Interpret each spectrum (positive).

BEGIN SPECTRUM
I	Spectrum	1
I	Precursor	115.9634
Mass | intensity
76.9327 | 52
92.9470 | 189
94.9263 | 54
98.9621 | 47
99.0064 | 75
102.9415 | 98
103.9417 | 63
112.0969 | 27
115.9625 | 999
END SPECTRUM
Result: Likely inorganic or metal-containing ion. Estimated probability 0.80. Observed at 468 s.

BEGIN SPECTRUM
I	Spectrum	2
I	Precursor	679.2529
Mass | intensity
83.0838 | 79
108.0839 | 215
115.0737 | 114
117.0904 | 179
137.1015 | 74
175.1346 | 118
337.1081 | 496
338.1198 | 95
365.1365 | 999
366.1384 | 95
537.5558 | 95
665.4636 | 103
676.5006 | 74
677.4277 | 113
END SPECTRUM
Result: Ion formula probably C36H35N6O8+. This scan alone may not settle the call. Estimated probability 0.80. Observed at 470 s.
Annotated peaks: 337.1081 C21H13N4O+; 175.1346 C12H17N+•; 117.0904 C6H13O2+

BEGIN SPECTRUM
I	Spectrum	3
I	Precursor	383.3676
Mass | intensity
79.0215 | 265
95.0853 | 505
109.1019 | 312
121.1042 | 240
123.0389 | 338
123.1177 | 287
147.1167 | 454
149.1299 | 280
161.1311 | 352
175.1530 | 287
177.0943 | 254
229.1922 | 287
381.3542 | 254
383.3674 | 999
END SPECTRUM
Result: Ion formula probably C28H47+. This scan alone may not settle the call. Some main peaks are unassigned, so the spectrum may be mixed. Observed at 464 s.

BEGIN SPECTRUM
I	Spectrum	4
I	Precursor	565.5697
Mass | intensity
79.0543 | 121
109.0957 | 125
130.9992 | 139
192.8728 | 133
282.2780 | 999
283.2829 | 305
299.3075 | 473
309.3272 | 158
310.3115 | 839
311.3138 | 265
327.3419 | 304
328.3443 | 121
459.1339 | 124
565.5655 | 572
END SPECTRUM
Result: Fragments with one fitting formula: 79.0543 C6H7+. No formula scored well. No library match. Observed at 472 s.

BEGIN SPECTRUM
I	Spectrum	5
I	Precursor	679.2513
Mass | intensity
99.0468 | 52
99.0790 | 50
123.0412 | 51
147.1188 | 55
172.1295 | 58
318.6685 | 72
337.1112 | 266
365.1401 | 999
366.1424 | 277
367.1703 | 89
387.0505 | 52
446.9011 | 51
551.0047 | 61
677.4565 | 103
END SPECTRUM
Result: Ion formula probably C36H35N6O8+. This scan alone may not settle the call. Estimated probability 0.78. Observed at 464 s.

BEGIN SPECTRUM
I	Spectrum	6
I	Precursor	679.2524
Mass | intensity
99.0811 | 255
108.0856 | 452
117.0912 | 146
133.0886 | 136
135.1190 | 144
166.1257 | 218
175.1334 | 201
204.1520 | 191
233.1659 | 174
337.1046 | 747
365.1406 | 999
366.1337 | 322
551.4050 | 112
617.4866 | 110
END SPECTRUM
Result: Ion formula probably C36H35N6O8+. This scan alone may not settle the call. Estimated probability 0.80. Observed at 469 s.
Annotated peaks: 337.1046 C16H13N6O3+; 175.1334 C9H19O3+; 117.0912 C6H13O2+; 99.0811 C6H11O+

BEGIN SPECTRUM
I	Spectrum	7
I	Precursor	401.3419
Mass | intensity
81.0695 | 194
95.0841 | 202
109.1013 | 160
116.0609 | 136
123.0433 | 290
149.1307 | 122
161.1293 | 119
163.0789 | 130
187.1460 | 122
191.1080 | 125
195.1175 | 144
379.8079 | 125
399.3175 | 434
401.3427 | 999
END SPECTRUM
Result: Ion formula probably C27H45O2+. Observed at 470 s.

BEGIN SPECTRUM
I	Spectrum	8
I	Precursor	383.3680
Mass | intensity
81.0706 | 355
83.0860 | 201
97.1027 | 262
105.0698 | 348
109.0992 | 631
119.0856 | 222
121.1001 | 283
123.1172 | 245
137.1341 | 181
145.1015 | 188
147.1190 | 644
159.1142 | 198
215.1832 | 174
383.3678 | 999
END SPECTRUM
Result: Ion formula probably C28H47+. Some main peaks are unassigned, so the spectrum may be mixed. Observed at 463 s.

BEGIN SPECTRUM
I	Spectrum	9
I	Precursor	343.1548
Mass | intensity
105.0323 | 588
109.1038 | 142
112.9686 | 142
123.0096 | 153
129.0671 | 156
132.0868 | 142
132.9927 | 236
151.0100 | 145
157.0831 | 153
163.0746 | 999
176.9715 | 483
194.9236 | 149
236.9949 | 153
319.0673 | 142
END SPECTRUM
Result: Ion formula C20H23O5+; adduct and structure open. This scan alone may not settle the call. Some main peaks are unassigned, so the spectrum may be mixed. Observed at 455 s.

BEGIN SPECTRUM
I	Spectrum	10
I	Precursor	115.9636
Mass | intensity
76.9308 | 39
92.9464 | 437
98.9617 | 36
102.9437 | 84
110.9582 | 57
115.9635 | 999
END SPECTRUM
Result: Likely inorganic or metal-containing ion. Estimated probability 0.80. Observed at 471 s.

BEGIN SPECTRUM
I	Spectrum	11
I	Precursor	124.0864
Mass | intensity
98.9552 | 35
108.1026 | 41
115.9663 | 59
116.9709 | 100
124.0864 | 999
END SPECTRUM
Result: Ion formula C6H10N3+; adduct and structure open. This scan alone may not settle the call. Observed at 471 s.

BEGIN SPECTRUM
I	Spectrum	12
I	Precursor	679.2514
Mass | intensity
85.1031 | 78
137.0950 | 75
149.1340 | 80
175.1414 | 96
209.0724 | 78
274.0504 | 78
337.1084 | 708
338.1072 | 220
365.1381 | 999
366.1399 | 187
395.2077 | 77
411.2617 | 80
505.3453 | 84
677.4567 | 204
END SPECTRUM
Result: Ion formula probably C36H35N6O8+. Estimated probability 0.59. Observed at 467 s.
Annotated peaks: 395.2077 C22H27N4O3+; 337.1084 C21H13N4O+

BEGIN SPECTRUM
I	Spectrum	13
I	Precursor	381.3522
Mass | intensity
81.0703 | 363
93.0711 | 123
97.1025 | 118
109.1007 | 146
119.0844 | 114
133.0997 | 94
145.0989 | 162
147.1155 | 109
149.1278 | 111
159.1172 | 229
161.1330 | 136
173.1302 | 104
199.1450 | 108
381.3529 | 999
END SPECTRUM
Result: Ion formula probably C28H45+. Observed at 470 s.

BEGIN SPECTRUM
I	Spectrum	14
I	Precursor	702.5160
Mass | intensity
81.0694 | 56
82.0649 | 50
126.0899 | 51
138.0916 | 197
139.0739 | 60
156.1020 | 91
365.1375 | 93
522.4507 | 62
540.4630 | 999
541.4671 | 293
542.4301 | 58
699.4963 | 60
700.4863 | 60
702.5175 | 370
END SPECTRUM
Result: A weak lead: HexCer 32:2;O4, C38H71NO10, [M+H]+. Estimated probability 0.55. Observed at 455 s.
Annotated peaks: 702.5175 C38H72NO10+ (precursor); 540.4630 C32H62NO5+; 522.4507 C32H60NO4+; 156.1020 C8H14NO2+; 138.0916 C8H12NO+; 82.0649 C5H8N+; 81.0694 C6H9+

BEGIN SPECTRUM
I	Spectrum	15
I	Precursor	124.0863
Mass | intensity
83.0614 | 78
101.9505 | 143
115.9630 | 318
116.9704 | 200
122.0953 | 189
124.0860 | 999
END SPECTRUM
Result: Likely inorganic or metal-containing ion. This scan alone may not settle the call. Estimated probability 0.74. Observed at 459 s.

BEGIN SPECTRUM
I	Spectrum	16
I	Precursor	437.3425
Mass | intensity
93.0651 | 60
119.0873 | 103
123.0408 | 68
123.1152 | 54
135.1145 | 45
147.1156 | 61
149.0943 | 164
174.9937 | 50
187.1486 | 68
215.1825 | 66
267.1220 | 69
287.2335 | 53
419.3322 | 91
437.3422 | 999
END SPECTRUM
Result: Ion formula probably C30H45O2+. This scan alone may not settle the call. Observed at 465 s.

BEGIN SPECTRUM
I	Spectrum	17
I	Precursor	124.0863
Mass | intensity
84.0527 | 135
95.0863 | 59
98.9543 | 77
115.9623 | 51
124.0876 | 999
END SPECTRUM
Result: Likely inorganic or metal-containing ion. This scan alone may not settle the call. Estimated probability 0.78. Observed at 462 s.

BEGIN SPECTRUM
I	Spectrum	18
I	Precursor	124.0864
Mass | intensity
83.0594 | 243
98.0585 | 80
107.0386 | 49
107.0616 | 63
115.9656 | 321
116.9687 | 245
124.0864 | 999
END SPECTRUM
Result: Ion formula probably C6H10N3+. This scan alone may not settle the call. Observed at 460 s.

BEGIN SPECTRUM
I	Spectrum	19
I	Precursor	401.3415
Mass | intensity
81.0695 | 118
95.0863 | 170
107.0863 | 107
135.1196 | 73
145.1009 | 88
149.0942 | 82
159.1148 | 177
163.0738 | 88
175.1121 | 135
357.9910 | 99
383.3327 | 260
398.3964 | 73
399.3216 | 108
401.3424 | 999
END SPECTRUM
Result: Ion formula probably C27H45O2+. Observed at 468 s.

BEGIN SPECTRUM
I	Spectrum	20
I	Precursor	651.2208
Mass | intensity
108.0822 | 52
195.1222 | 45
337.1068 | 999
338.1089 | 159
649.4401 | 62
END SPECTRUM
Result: Ion formula probably C36H36NaO10+. Estimated probability 0.59. Observed at 472 s.
Annotated peaks: 337.1068 C20H17O5+; 195.1222 C8H19O5+

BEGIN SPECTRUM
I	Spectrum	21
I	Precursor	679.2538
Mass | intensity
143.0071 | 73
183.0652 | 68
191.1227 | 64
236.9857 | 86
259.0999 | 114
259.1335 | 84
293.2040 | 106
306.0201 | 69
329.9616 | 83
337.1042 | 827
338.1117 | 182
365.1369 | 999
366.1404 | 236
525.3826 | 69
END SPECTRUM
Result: Ion formula probably C36H35N6O8+. This scan alone may not settle the call. Estimated probability 0.78. Observed at 463 s.
Annotated peaks: 337.1042 C16H13N6O3+; 259.1335 C16H19O3+; 183.0652 C9H11O4+

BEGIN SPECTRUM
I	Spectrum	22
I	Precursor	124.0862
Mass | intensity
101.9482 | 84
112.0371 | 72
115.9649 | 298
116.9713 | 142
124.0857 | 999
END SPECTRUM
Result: Likely inorganic or metal-containing ion. Estimated probability 0.80. Observed at 463 s.

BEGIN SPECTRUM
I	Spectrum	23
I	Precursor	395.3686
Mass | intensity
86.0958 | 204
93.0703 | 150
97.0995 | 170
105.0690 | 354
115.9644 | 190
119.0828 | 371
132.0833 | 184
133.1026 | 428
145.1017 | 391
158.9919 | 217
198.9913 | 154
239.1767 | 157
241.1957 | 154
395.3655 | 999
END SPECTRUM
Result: Fragments with one fitting formula: 93.0703 C7H9+, 86.0958 C5H12N+. No formula scored well. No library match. Observed at 468 s.

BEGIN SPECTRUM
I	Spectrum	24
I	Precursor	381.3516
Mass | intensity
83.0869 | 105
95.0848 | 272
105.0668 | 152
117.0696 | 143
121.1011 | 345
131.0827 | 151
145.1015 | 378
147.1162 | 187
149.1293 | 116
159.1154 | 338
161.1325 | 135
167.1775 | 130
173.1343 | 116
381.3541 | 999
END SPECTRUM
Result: Fragments with one fitting formula: 161.1325 C12H17+, 147.1162 C11H15+, 145.1015 C11H13+, 121.1011 C9H13+, 117.0696 C9H9+, 95.0848 C7H11+. No formula scored well. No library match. Observed at 471 s.

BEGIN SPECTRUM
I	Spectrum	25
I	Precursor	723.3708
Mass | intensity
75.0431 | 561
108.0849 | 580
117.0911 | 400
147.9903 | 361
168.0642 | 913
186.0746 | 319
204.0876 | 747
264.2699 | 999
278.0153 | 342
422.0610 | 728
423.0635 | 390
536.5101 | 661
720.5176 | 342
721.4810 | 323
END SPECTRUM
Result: Fragments with one fitting formula: 117.0911 C6H13O2+. No formula scored well. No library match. Observed at 455 s.

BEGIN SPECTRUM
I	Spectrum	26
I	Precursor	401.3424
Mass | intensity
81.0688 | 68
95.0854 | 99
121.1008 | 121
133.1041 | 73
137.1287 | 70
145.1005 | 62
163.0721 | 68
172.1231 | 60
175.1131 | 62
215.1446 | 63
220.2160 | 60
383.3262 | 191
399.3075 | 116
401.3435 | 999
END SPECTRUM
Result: Fragments with one fitting formula: 145.1005 C11H13+, 121.1008 C9H13+, 95.0854 C7H11+. No formula scored well. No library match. Observed at 469 s.

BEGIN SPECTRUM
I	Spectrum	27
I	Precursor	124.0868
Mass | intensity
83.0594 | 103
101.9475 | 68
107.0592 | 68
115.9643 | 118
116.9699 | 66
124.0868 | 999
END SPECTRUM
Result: Ion formula C6H10N3+; adduct and structure open. This scan alone may not settle the call. Observed at 463 s.

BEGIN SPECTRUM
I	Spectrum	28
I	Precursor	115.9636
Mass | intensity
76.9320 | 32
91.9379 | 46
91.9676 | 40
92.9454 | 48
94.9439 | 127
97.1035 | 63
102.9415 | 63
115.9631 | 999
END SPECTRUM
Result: Likely inorganic or metal-containing ion. Estimated probability 0.80. Observed at 469 s.

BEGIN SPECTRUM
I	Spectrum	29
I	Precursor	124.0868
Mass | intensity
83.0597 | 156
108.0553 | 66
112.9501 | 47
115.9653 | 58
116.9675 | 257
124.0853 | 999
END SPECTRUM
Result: Ion formula probably C6H10N3+. Observed at 456 s.

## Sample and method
Species: Homo sapiens
Mass spectrometer: maXis
Extract: ethanol extraction
Recent antibiotic use: <1 month
Material: stool
Study: CMI - UVA Fecal Metabolomics 10.11.2018
